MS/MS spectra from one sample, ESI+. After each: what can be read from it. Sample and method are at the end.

Scan(Spectrum=1, PrecursorMz=390.2672, ions=[(390.266,100,"C23H36NO4+ precursor"),(272.203,35,"C18H26NO+"),(290.213,28,"C18H28NO2+"),(273.207,11),(292.228,9,"C18H30NO2+ (C5H6O2 lost)"),(101.059,6,"C5H9O2+"),(291.215,6),(274.218,5,"C18H28NO+"),(388.244,4),(95.087,4,"C7H11+"),(372.253,4,"C23H34NO3+ (H2O lost)"),(244.208,3,"C17H26N+"),(83.049,3,"C5H7O+"),(376.245,3,"C22H34NO4+ (CH2 lost)"),(125.060,3,"C7H9O2+"),(147.114,3),(234.144,3),(372.228,3)])
Call: Likely formula C23H35NO4 ([M+H]+, ion C23H36NO4+). (p = 0.77). It comes off at 272 s.

Scan(Spectrum=2, PrecursorMz=246.2442, ions=[(246.245,100,"C14H32NO2+ precursor"),(228.233,22,"C14H30NO+ (H2O lost)"),(88.077,16,"C4H10NO+"),(106.088,11,"C4H12NO2+"),(91.055,6),(202.218,5,"C12H28NO+ (C2H4O lost)"),(109.067,5),(103.056,4),(167.020,4),(107.083,4),(107.063,3),(229.238,3),(102.092,3,"C5H12NO+")])
Call: Best ion formula, uncertain: C14H32NO2+. A better scan would help confirm this. (p = 0.70). It comes off at 275 s.

Scan(Spectrum=3, PrecursorMz=476.3037, ions=[(476.303,100,"C27H42NO6+ precursor"),(458.294,85,"C27H40NO5+ (H2O lost)"),(459.298,24),(440.282,14,"C27H38NO4+ (2 H2O lost)"),(305.132,6),(460.300,5),(474.320,4),(133.102,4,"C10H13+"),(137.059,4,"C8H9O2+"),(97.064,4,"C6H9O+")])
Call: Likely formula C27H41NO6 ([M+H]+, ion C27H42NO6+). (p = 0.84). It comes off at 287 s.

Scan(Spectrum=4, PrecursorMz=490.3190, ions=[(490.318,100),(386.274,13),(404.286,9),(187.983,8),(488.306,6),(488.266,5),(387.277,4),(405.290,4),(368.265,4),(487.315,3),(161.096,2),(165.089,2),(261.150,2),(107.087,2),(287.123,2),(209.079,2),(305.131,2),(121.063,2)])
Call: Best ion formula, uncertain: C28H44NO6+. A better scan would help confirm this. It comes off at 287 s.

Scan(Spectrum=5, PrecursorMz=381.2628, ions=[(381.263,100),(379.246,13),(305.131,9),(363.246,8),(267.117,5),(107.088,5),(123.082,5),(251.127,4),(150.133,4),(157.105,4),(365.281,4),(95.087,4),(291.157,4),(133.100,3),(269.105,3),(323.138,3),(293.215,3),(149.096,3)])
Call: Best ion formula, uncertain: C22H37O5+. A better scan would help confirm this. It comes off at 288 s.

Scan(Spectrum=6, PrecursorMz=231.1603, ions=[(107.086,100,"C8H11+"),(149.133,89,"C11H17+ (CH6O4 lost)"),(93.070,56,"C7H9+"),(83.086,55,"C6H11+"),(97.065,51,"C6H9O+"),(69.071,39,"C5H9+"),(81.070,32,"C6H9+"),(121.102,31,"C9H13+"),(95.087,28,"C7H11+"),(91.055,24,"C7H7+"),(131.085,24,"C10H11+"),(67.055,23,"C5H7+"),(97.102,23,"C7H13+"),(159.117,22,"C12H15+ (H8O4 lost)"),(79.054,22,"C6H7+"),(111.081,20,"C7H11O+"),(167.143,18,"C11H19O+ (CH2O2 + H2O lost)"),(135.118,17,"C10H15+ (C2H8O4 lost)")])
Call: [M+H]+ of C12H22O4; a weak lead is Dodecanedioic acid, O=C(O)CCCCCCCCCCC(=O)O or something close to it. Class: Fatty Acyls. (p = 0.55). It comes off at 288 s.
Structure candidates for C12H22O4 [M+H]+, most likely first: Dodecanedioic acid, O=C(O)CCCCCCCCCCC(=O)O 0.55 | something else 0.45

Scan(Spectrum=7, PrecursorMz=611.3480, ions=[(168.103,100,"C9H14NO2+"),(293.187,56,"C16H25N2O3+"),(150.092,38,"C9H12NO+"),(275.178,36),(169.107,21),(611.350,17,"C33H47N4O7+ precursor"),(351.215,16),(294.191,11),(276.183,10),(323.187,10),(233.169,9),(609.327,9),(383.206,7),(280.191,7,"C16H26NO3+"),(337.171,6),(381.194,6),(609.268,6),(365.149,6)])
Call: Likely formula C33H46N4O7 ([M+H]+, ion C33H47N4O7+). A better scan would help confirm this. (p = 0.76). It comes off at 291 s.

Scan(Spectrum=8, PrecursorMz=412.3078, ions=[(118.087,100,"C5H12NO2+"),(144.102,12,"C7H14NO2+"),(412.308,12,"C23H42NO5+ precursor"),(394.292,6,"C23H40NO4+ (H2O lost)"),(119.088,5),(107.087,4,"C8H11+"),(91.055,4,"C7H7+")])
Call: Best ion formula, uncertain: C23H42NO5+. A better scan would help confirm this. (p = 0.77). It comes off at 295 s.
Structure candidates for C23H41NO5 [M+H]+, most likely first: 3-Hydroxyhexadecadienoylcarnitine, CCCC=CCC=CCCCCCC(O)CC(=O)OC(CCC(=O)[O-])[N+](C)(C)C 0.14 | something else 0.86

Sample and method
Organism or sample type: Ceratotherium simum simum
Acquired on: maXis
Preparation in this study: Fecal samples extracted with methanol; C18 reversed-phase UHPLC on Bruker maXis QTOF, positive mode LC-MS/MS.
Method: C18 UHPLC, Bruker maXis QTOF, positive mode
Material: feces
Extract: methanol
Dataset: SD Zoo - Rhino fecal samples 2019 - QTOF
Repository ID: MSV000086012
